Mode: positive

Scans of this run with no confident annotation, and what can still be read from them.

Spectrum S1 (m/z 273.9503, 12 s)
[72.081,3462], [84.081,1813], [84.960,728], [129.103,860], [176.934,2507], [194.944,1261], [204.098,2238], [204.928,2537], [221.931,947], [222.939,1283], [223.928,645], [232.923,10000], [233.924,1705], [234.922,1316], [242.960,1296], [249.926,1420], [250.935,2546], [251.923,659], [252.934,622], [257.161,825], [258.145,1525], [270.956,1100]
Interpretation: Likely inorganic or metal-containing ion.

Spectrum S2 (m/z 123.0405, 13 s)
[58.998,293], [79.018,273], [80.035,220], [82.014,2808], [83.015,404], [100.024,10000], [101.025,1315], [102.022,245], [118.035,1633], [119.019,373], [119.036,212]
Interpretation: Probably not a sample metabolite as such: magnesium adduct ion, MgC4H7N2O+.

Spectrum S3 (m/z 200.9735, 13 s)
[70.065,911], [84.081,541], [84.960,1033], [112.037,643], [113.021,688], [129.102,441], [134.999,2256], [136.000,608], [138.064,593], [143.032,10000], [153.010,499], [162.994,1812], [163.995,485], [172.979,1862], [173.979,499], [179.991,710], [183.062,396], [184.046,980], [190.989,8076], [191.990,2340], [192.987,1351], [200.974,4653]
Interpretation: Probably not a sample metabolite as such: calcium adduct ion, CaC8H3NO3+. A better scan would help confirm this.

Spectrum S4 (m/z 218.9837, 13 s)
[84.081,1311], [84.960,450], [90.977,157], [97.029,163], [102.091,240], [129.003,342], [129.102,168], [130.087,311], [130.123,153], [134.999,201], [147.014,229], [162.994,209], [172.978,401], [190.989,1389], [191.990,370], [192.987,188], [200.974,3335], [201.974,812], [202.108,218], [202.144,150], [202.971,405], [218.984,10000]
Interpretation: Ion formula probably C7H4N2NaO3S+. This spectrum alone may not be enough to confirm it.
Peak assignments: 134.999: C4H4N2NaS+ (C3O3 lost); 162.994: C5H4N2NaOS+ (C2O2 lost); 190.989: C6H4N2NaO2S+ (CO lost); 218.984: precursor

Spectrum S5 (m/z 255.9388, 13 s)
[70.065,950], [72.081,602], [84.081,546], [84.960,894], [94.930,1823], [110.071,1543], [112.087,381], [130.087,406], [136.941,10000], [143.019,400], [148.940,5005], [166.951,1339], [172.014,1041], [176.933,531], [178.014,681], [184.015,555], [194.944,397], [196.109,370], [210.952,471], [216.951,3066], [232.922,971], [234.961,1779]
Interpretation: Likely inorganic or metal-containing ion.

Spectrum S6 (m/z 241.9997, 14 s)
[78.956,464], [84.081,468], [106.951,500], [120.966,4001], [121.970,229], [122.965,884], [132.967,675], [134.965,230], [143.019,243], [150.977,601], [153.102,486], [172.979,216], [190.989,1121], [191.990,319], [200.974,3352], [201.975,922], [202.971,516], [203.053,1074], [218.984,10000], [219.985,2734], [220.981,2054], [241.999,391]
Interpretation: Likely inorganic or metal-containing ion.

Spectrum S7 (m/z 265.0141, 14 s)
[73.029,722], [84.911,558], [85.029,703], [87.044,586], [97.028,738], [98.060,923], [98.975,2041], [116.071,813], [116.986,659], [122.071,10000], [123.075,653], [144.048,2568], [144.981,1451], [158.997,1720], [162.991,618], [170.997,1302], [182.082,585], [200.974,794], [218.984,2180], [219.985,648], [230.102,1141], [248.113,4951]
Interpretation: Fragments with one fitting formula: 98.060 C5H8NO+, 97.028 C5H5O2+, 87.044 C4H7O2+, 85.029 C4H5O2+, 73.029 C3H5O2+.

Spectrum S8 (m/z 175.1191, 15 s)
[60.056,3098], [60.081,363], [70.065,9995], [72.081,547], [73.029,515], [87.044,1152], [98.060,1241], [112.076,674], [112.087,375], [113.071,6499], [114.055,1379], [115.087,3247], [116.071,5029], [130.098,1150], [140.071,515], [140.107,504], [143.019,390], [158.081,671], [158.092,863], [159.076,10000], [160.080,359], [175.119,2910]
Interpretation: [M+H]+ of C6H14N4O2: Arginine, NC(N)=NCCCC(N)C(=O)O.
Peak assignments: 70.065: C4H8N+; 72.081: C4H10N+; 73.029: C3H5O2+; 87.044: C4H7O2+ (C2H8N4 lost); 98.060: C5H8NO+ (CH7N3O lost); 113.071: C5H9N2O+ (CH6N2O lost); 114.055: C5H8NO2+ (CH7N3 lost); 115.087: C5H11N2O+ (CH4N2O lost); 116.071: C5H10NO2+ from *CCCC(N)C(=O)O; 130.098: C5H12N3O+ (CH3NO lost); 158.092: C6H12N3O2+ (NH3 lost); 175.119: precursor
Candidates for C6H14N4O2 [M+H]+, with the chance of each: Arginine, NC(N)=NCCCC(N)C(=O)O (0.90); other (0.10)

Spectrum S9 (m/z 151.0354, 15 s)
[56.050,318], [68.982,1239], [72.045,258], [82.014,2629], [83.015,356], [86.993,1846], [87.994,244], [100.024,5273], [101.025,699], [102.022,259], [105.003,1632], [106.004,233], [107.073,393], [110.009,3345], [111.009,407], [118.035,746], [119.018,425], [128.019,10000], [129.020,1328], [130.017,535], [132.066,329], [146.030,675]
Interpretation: Probably not a sample metabolite as such: magnesium adduct ion, MgC5H7N2O2+.

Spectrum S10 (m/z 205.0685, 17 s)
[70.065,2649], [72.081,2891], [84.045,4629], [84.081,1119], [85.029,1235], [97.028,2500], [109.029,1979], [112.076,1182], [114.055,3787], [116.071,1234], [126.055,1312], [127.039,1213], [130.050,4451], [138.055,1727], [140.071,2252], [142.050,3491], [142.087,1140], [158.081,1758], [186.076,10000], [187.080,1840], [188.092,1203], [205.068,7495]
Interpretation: Fragments with one fitting formula: 140.071 C7H10NO2+, 138.055 C7H8NO2+, 130.050 C5H8NO3+, 126.055 C6H8NO2+, 114.055 C5H8NO2+, 112.076 C6H10NO+, 84.081 C5H10N+, 84.045 C4H6NO+, 70.065 C4H8N+. Possible markers: 84.045 (glutamate or glutamine fragment), 70.065 (proline immonium).

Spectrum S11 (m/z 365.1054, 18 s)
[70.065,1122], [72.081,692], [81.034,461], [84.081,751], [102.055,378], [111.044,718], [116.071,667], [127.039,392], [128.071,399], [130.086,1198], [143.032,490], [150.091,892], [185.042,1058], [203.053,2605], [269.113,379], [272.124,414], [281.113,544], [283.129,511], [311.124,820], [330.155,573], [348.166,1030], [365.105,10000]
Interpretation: Precursor loses C6H10O5 to 203.053, C6H12O6 to 185.042. Fragments with one fitting formula: 150.091 C9H12NO+, 130.086 C6H12NO2+, 128.071 C6H10NO2+, 127.039 C6H7O3+, 116.071 C5H10NO2+, 111.044 C6H7O2+, 102.055 C4H8NO2+, 84.081 C5H10N+, 81.034 C5H5O+, 72.081 C4H10N+, 70.065 C4H8N+. Possible markers: 84.081 (lysine or pipecolate immonium), 70.065 (proline immonium).

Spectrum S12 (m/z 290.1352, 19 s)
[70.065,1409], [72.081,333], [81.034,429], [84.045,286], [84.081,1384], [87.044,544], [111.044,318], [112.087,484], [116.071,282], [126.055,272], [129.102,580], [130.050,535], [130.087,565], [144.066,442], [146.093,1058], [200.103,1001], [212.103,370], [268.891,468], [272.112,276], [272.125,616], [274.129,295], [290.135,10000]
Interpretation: Ion C11H20N3O6+, likely [M+H]+ of C11H19N3O6; structure open.
Peak assignments: 70.065: C4H8N+; 72.081: C4H10N+; 81.034: C5H5O+; 84.045: C4H6NO+; 84.081: C5H10N+; 87.044: C4H7O2+; 111.044: C6H7O2+; 112.087: C5H10N3+; 116.071: C5H10NO2+; 126.055: C6H8NO2+; 129.102: C6H13N2O+; 130.050: C5H8NO3+; 130.087: C6H12NO2+; 144.066: C6H10NO3+; 146.093: C5H12N3O2+; 200.103: C8H14N3O3+ (C3H6O3 lost); 212.103: C9H14N3O3+ (C2H6O3 lost); 272.125: C11H18N3O5+ (H2O lost); 290.135: precursor

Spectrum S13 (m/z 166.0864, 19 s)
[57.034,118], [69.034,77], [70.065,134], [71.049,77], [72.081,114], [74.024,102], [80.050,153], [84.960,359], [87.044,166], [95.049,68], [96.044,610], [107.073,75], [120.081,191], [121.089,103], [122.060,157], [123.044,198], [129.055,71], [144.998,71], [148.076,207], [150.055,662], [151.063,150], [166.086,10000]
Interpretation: Ion C9H12NO2+, likely [M+H]+ of C9H11NO2; structure open.
Peak assignments: 57.034: C3H5O+; 69.034: C4H5O+ (C5H7NO lost); 70.065: C4H8N+ (C5H4O2 lost); 71.049: C4H7O+ (C5H5NO lost); 74.024: C2H4NO2+ (C7H8 lost); 80.050: C5H6N+ (C4H6O2 lost); 87.044: C4H7O2+ (C5H5N lost); 95.049: C6H7O+ (C3H5NO lost); 96.044: C5H6NO+ (C4H6O lost); 107.073: C7H9N+•; 120.081: C8H10N+ (CH2O2 lost); 121.089: C8H11N+•; 122.060: C7H8NO+ (C2H4O lost); 123.044: C7H7O2+ (C2H5N lost); 148.076: C9H10NO+ (H2O lost); 150.055: C8H8NO2+ (CH4 lost); 151.063: C8H9NO2+•; 166.086: precursor
Candidates for C9H11NO2 [M+H]+, with the chance of each: 4-(Dimethylamino)benzoic acid, CN(C)c1ccc(C(=O)O)cc1 (0.17); other (0.83)

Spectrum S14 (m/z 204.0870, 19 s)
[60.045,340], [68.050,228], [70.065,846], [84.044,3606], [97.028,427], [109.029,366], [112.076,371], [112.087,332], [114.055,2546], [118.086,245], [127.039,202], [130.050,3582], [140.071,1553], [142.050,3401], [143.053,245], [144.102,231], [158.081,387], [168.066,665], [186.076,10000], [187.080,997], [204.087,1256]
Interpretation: Ion C8H14NO5+, likely [M+H]+ of C8H13NO5; structure open. Likely class: Carboxylic acids and derivatives.
Peak assignments: 70.065: C4H8N+; 84.044: C4H6NO+; 97.028: C5H5O2+; 114.055: C5H8NO2+ (C3H6O3 lost); 130.050: C5H8NO3+ (C3H6O2 lost); 140.071: C7H10NO2+ (CH2O2 + H2O lost); 142.050: C6H8NO3+ (C2H6O2 lost); 168.066: C8H10NO3+ (2 H2O lost); 186.076: C8H12NO4+ (H2O lost); 204.087: precursor

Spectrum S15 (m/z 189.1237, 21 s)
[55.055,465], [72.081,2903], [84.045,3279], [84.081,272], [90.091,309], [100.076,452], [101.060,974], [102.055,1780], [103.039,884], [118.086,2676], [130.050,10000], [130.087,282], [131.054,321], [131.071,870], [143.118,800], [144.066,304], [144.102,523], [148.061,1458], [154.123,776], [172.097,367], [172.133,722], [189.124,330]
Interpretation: Ion C8H17N2O3+, likely [M+H]+ of C8H16N2O3; structure open.
Peak assignments: 55.055: C4H7+; 72.081: C4H10N+; 84.045: C4H6NO+; 100.076: C5H10NO+ (C3H7NO2 lost); 101.060: C5H9O2+ (C3H8N2O lost); 102.055: C4H8NO2+ (C4H9NO lost); 103.039: C4H7O3+ (C4H10N2 lost); 118.086: C5H12NO2+ (C3H5NO lost); 130.050: C5H8NO3+ (C3H9N lost); 131.071: C6H11O3+ (C2H6N2 lost); 143.118: C7H15N2O+ (CH2O2 lost); 144.102: C7H14NO2+ (CH3NO lost); 189.124: precursor

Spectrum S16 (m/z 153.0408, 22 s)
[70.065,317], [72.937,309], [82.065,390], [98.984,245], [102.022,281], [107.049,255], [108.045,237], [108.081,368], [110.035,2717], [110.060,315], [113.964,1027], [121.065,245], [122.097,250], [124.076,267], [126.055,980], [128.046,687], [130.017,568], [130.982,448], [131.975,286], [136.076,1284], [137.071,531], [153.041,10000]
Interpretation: Ion C5H5N4O2+, likely [M+H]+ of C5H4N4O2; structure open.

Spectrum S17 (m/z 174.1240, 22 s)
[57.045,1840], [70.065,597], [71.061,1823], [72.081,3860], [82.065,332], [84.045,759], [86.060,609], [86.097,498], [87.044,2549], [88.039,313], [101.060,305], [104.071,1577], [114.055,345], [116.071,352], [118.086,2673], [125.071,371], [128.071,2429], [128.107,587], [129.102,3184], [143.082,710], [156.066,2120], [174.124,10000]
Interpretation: Ion C7H16N3O2+, likely [M+H]+ of C7H15N3O2; structure open. Likely class: Carboxylic acids and derivatives.
Peak assignments: 57.045: C2H5N2+; 70.065: C4H8N+; 71.061: C3H7N2+; 72.081: C4H10N+; 82.065: C5H8N+ (C2H8N2O2 lost); 84.045: C4H6NO+ (C3H10N2O lost); 86.060: C4H8NO+ (C3H8N2O lost); 86.097: C5H12N+ (C2H4N2O2 lost); 87.044: C4H7O2+ (C3H9N3 lost); 88.039: C3H6NO2+ (C4H10N2 lost); 101.060: C5H9O2+ (C2H7N3 lost); 104.071: C4H10NO2+ (C3H6N2 lost); 114.055: C5H8NO2+ (C2H8N2 lost); 116.071: C5H10NO2+ (C2H6N2 lost); 118.086: C5H12NO2+ (C2H4N2 lost); 125.071: C6H9N2O+ (CH7NO lost); 128.071: C6H10NO2+ (CH6N2 lost); 129.102: C6H13N2O+ (CH3NO lost); 143.082: C6H11N2O2+ (CH5N lost); 174.124: precursor
Candidates for C7H15N3O2 [M+H]+, with the chance of each: CN=C(N)NC(C(=O)O)C(C)C (in silico) (0.05); CN=C(NC)NCCCC(=O)O (in silico) (0.04); NIO, CC(=N)NCCCC(N)C(=O)O (0.04); other (0.87)

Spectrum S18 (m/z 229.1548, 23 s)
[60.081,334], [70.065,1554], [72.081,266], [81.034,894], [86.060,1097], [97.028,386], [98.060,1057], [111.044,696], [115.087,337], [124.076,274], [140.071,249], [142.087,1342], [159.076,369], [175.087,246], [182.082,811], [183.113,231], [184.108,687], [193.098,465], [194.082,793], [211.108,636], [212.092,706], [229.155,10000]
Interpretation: Ion formula probably C11H21N2O3+.
Peak assignments: 60.081: C3H10N+; 70.065: C4H8N+; 72.081: C4H10N+; 81.034: C5H5O+; 86.060: C4H8NO+; 97.028: C5H5O2+; 98.060: C5H8NO+; 111.044: C6H7O2+; 115.087: C5H11N2O+; 124.076: C7H10NO+; 140.071: C7H10NO2+ (C4H11NO lost); 142.087: C7H12NO2+ (C4H9NO lost); 159.076: C6H11N2O3+ (C5H10 lost); 183.113: C9H15N2O2+ (C2H6O lost); 229.155: precursor

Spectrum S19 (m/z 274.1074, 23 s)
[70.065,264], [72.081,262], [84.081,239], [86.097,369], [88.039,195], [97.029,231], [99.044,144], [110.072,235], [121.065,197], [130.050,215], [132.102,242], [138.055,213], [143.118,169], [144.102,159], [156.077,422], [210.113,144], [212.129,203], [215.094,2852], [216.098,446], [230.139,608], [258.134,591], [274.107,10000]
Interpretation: Candidate ion formulas, none certain: C15H16NO4+, score 0.54. If right, neutral C15H15NO4, [M+H]+. Assuming C15H16NO4+: assigned ions: 138.055 C7H8NO2+, 130.050 C5H8NO3+, 121.065 C8H9O+, 99.044 C5H7O2+, 97.029 C5H5O2+, 88.039 C3H6NO2+, 84.081 C5H10N+, 72.081 C4H10N+, 70.065 C4H8N+.

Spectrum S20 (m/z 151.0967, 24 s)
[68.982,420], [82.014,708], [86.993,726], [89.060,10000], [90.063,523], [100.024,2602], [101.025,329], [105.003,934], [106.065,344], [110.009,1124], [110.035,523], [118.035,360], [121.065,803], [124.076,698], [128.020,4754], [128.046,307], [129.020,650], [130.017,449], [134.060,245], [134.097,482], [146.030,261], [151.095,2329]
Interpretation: Likely Triethylene glycol, OCCOCCOCCO (C6H14O4, [M+H]+).
Peak assignments: 89.060: C4H9O2+ from *CCOCCO
Candidates for C6H14O4 [M+H]+, with the chance of each: Triethylene glycol, OCCOCCOCCO (0.77); other (0.23)

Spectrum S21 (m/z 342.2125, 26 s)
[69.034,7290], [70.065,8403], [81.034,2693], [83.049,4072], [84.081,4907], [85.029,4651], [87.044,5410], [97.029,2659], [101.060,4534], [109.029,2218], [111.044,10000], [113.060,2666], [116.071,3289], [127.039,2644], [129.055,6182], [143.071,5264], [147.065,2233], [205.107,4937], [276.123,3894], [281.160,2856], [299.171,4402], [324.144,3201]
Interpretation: Candidate ion formulas, none certain: C14H32NO8+, score 0.67. Assuming C14H32NO8+: peaks explained: 299.171 C12H27O8+, 281.160 C12H25O7+, 147.065 C6H11O4+, 143.071 C7H11O3+, 129.055 C6H9O3+, 127.039 C6H7O3+, 113.060 C6H9O2+, 111.044 C6H7O2+, 109.029 C6H5O2+, 101.060 C5H9O2+, 97.029 C5H5O2+, 87.044 C4H7O2+, 85.029 C4H5O2+, 83.049 C5H7O+, 81.034 C5H5O+, 69.034 C4H5O+.

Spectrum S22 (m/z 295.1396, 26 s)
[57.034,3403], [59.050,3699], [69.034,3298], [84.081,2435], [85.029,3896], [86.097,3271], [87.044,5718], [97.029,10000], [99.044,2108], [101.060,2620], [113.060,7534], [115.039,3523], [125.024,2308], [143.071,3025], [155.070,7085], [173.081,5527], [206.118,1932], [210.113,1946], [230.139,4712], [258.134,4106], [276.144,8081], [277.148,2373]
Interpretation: Fragments with one fitting formula: 173.081 C8H13O4+, 143.071 C7H11O3+, 115.039 C5H7O3+, 113.060 C6H9O2+, 101.060 C5H9O2+, 99.044 C5H7O2+, 87.044 C4H7O2+, 86.097 C5H12N+, 85.029 C4H5O2+, 84.081 C5H10N+, 69.034 C4H5O+, 59.050 C3H7O+, 57.034 C3H5O+. Possible markers: 86.097 (leucine or isoleucine immonium), 84.081 (lysine or pipecolate immonium).
